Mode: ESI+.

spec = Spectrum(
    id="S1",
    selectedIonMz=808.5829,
    peaks=[(808.5792, 999, "C44H84NNaO8P+ precursor"), (146.9826, 770, "C2H5NaO4P+"), (625.5145, 682), (749.5084, 619, "C41H75NaO8P+ (C3H9N lost)"), (750.5161, 429, "C41H76NaO8P+•"), (626.5182, 336), (603.5334, 245), (604.5318, 164, "C38H70NO4+"), (265.2577, 99), (751.5192, 99), (86.0953, 93), (147.9832, 65), (467.2526, 50, "C23H41NaO6P+"), (627.5232, 47)]
)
C44H84NNaO8P+; most likely C44H84NO8P as [M+Na]+. No structure assigned. Class: Glycerophospholipids. Estimated probability 0.71. RT 11.0 min.

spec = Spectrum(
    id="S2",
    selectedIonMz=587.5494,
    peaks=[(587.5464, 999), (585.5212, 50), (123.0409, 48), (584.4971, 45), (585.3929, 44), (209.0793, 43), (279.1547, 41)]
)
Composition C36H72N2NaO2+; not identified further. Another ion of the same compound would help confirm this. RT 13.0 min.

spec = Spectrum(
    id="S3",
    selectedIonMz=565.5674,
    peaks=[(282.2795, 999, "C18H36NO+"), (310.3121, 955, "C20H40NO+"), (311.3146, 279), (327.3376, 257, "C20H43N2O+"), (299.3060, 245, "C18H39N2O+"), (283.2851, 193), (309.3262, 187, "C20H41N2+"), (281.2959, 174, "C18H37N2+"), (565.5641, 91, "C36H73N2O2+ precursor"), (300.3096, 58), (328.3403, 51), (284.2862, 27), (312.3166, 23)]
)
[M+H]+ of C36H72N2O2; a weak lead is N-[2-(hexadecanoylamino)ethyl]octadecanamide, CCCCCCCCCCCCCCCCCC(=O)NCCNC(=O)CCCCCCCCCCCCCCC or something close to it. Class: Fatty Acyls. Estimated probability 0.52. RT 13.1 min.
Chance of each structure for C36H72N2O2 [M+H]+: 43% N-[2-(hexadecanoylamino)ethyl]octadecanamide, CCCCCCCCCCCCCCCCCC(=O)NCCNC(=O)CCCCCCCCCCCCCCC | 57% other

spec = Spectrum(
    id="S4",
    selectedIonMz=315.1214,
    peaks=[(149.0599, 999, "C9H9O2+"), (105.0342, 692, "C7H5O+"), (156.8907, 214), (84.9599, 201), (174.9002, 140), (150.0630, 113), (248.9008, 94), (230.8894, 73), (192.9151, 66), (202.8922, 60), (106.0373, 54), (186.9050, 52), (243.9274, 48), (231.8619, 47)]
)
Tentatively Diethylene glycol dibenzoate, O=C(OCCOCCOC(=O)c1ccccc1)c1ccccc1 (C18H18O5, [M+H]+). This scan alone may not settle the call. Estimated probability 0.67. RT 13.6 min.
Chance of each structure for C18H18O5 [M+H]+: 67% Diethylene glycol dibenzoate, O=C(OCCOCCOC(=O)c1ccccc1)c1ccccc1 | 33% other

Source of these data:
MS platform: maXis
Preparation in this study: C18 reversed-phase UHPLC, Bruker maXis Impact QTOF, positive polarity LC-MS/MS; SEED and FoodOmics gradients.
Sample: dose: 0.05 mg/mL; run type: standard; material: glyphosate
Title: glyphosate commercial standard
Accession: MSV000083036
